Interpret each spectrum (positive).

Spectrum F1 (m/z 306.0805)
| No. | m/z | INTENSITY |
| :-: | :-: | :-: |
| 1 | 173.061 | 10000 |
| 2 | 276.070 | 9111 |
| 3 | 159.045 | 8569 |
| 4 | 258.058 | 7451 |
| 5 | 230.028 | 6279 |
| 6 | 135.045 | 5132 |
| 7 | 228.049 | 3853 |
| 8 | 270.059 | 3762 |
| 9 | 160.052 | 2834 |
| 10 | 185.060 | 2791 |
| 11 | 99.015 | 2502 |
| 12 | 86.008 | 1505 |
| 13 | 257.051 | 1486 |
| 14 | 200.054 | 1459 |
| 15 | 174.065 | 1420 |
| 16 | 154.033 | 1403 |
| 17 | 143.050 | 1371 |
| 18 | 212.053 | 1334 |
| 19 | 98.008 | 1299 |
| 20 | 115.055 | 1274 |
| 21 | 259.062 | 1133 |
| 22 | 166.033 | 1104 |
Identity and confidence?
Best ion formula, uncertain: C15H16NO4S+. RT = 4.6 min.
Peak formulas, by exact mass: 115.055: C9H7+; 135.045: C8H7O2+; 143.050: C10H7O+; 154.033: C7H8NOS+; 159.045: C10H7O2+; 160.052: C10H8O2+•; 166.033: C8H8NOS+; 173.061: C11H9O2+; 200.054: C12H10NS+; 212.053: C13H10NS+ (loss of C2H6O4); 228.049: C13H10NOS+ (loss of C2H6O3); 230.028: C12H8NO2S+ (loss of C3H8O2); 257.051: C14H11NO2S+•; 270.059: C15H12NO2S+ (loss of 2 H2O); 276.070: C14H14NO3S+ (loss of CH2O)

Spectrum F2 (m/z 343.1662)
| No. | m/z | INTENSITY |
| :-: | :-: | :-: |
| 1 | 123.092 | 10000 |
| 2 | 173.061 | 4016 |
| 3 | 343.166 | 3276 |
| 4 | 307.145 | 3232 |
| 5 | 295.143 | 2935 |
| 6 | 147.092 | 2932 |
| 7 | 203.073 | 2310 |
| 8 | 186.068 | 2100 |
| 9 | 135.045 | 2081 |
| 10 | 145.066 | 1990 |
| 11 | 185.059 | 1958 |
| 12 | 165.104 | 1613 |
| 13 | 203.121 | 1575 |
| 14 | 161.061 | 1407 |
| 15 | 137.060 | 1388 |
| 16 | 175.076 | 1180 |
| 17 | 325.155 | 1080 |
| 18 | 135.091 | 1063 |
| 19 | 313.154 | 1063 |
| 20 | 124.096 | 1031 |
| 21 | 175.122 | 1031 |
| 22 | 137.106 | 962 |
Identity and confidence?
Ion C19H23N2O4+, likely [M+H]+ of C19H22N2O4; structure open. RT = 4.8 min.
Peak formulas, by exact mass: 123.092: C7H11N2+; 135.045: C8H7O2+; 137.060: C8H9O2+; 145.066: C10H9O+; 147.092: C9H11N2+; 161.061: C10H9O2+; 165.104: C9H13N2O+; 173.061: C11H9O2+; 175.076: C11H11O2+; 186.068: C12H10O2+•; 203.073: C12H11O3+; 203.121: C12H15N2O+; 307.145: C19H19N2O2+ (loss of 2 H2O); 325.155: C19H21N2O3+ (loss of H2O); 343.166: C19H23N2O4+ precursor

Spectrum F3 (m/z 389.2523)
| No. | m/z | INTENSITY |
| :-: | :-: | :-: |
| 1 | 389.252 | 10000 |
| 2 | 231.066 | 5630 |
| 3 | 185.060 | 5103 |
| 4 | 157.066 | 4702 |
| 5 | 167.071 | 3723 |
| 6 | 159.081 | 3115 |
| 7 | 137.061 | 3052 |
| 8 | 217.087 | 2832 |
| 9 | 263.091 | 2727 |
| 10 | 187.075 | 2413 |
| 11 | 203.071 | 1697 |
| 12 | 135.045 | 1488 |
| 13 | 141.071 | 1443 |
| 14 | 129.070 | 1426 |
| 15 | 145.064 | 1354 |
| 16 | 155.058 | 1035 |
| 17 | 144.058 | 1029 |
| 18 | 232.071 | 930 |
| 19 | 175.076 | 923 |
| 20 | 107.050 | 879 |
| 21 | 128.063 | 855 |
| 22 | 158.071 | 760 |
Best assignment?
By mass alone: 141.071 C11H9+, 129.070 C10H9+, 107.050 C7H7O+. Formula: undetermined. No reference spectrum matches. RT = 4.8 min

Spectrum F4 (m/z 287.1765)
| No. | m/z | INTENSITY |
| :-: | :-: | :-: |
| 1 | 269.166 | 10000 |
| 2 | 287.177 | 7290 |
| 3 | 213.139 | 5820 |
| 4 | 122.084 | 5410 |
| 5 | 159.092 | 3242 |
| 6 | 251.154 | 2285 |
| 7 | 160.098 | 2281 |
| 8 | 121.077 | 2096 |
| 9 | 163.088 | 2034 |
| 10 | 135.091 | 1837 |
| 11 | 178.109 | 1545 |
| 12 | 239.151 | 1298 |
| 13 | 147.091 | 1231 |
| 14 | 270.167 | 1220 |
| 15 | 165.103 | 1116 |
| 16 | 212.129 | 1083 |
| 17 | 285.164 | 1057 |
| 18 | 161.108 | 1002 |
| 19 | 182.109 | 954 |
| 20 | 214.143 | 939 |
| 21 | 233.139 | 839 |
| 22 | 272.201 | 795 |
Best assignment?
Mass differences fit H2O to 269.166. By mass alone: 161.108 C10H13N2+, 121.077 C7H9N2+. Formula: undetermined. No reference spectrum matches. RT = 4.7 min

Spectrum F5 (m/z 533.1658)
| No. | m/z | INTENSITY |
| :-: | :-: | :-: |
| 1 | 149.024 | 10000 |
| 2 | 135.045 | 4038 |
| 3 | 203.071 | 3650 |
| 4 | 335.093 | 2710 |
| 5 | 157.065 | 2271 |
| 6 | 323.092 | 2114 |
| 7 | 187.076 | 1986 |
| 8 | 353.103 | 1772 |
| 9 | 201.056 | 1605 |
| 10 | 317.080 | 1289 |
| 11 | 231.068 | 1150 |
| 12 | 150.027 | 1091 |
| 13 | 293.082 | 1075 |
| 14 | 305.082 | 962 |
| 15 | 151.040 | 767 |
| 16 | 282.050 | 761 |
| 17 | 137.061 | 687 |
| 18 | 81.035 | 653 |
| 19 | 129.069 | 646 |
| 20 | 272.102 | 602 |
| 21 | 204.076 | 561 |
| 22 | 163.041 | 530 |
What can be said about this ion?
[M+H]+ of C26H28O12; a weak lead is OCC1OC(OC2OC(c3ccc4c(c3)OCO4)C3COC(c4ccc5c(c4)OCO5)C23)C(O)C(O)C1O or something close to it. RT = 4.8 min.
Peak formulas, by exact mass: 81.035: C5H5O+; 135.045: C8H7O2+; 137.061: C8H9O2+; 149.024: C8H5O3+; 151.040: C8H7O3+; 157.065: C11H9O+; 163.041: C9H7O3+; 187.076: C12H11O2+; 201.056: C12H9O3+; 203.071: C12H11O3+; 231.068: C13H11O4+; 293.082: C18H13O4+; 305.082: C19H13O4+; 323.092: C19H15O5+; 335.093: C20H15O5+; 353.103: C20H17O6+
Chance of each structure for C26H28O12 [M+H]+: OCC1OC(OC2OC(c3ccc4c(c3)OCO4)C3COC(c4ccc5c(c4)OCO5)C23)C(O)C(O)C1O, p=0.24; Sesaminol glucoside, OCC1OC(Oc2cc3c(cc2C2OCC4C(c5ccc6c(c5)OCO6)OCC24)OCO3)C(O)C(O)C1O, p=0.05; other, p=0.71

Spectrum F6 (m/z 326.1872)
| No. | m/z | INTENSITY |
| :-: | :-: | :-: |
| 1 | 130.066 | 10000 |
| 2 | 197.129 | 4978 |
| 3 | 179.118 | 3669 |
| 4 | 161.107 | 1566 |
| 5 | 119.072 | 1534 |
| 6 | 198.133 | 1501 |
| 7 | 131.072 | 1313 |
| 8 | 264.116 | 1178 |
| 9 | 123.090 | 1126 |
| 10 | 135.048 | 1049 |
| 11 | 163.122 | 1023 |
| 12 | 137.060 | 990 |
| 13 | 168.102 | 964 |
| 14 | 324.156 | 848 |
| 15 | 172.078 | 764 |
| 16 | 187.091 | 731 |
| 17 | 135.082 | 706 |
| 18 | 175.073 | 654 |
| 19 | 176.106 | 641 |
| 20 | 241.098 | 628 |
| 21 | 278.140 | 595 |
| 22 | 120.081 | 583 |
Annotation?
Ion C19H24N3O2+, likely [M+H]+ of C19H23N3O2; structure open. RT = 4.6 min.
Peak formulas, by exact mass: 120.081: C8H10N+; 130.066: C9H8N+; 135.082: C9H11O+; 168.102: C9H14NO2+; 179.118: C10H15N2O+; 197.129: C10H17N2O2+; 241.098: C14H13N2O2+ (loss of C5H11N); 264.116: C16H14N3O+ (loss of C3H10O)

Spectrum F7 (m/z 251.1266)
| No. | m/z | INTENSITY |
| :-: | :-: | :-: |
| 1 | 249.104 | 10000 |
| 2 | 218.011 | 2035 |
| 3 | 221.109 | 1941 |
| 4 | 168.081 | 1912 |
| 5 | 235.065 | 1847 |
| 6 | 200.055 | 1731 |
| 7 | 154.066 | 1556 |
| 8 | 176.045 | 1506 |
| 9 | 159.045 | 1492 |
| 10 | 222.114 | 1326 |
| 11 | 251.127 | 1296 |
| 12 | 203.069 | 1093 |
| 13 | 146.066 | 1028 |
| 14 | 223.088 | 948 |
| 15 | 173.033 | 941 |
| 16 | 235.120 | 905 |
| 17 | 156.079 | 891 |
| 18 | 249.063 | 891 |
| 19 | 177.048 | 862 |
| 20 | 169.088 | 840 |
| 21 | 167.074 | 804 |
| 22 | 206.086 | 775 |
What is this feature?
Ion formula C12H20NaO4+; adduct and structure open. This ion alone may not settle the call. Some main peaks are unassigned, so the spectrum may be mixed. RT = 4.8 min

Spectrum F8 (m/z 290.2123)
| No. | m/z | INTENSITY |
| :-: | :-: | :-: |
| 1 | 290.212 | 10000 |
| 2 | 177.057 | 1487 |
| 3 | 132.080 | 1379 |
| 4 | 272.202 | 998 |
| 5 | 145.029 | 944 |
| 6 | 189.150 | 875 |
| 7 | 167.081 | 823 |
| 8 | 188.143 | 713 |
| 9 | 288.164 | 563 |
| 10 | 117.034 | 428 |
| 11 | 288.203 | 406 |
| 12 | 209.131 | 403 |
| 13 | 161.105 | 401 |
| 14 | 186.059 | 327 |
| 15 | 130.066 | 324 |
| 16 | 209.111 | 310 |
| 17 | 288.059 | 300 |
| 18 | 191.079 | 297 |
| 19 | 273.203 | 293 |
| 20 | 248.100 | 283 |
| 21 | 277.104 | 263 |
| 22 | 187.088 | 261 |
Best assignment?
Best ion formula, uncertain: C18H28NO2+. RT = 4.6 min

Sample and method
Source given for the study: food metagenome
Instrument: maXis
Sample: setting: liquid; food category: food_source_plant; method: C18 reverse phase UHPLC, ESI positive, Bruker maXis impact HD; material: Sesame_oil; extract: ethanol-water (9:1)
Study: GFOP - Food - Beverage - Data set 1
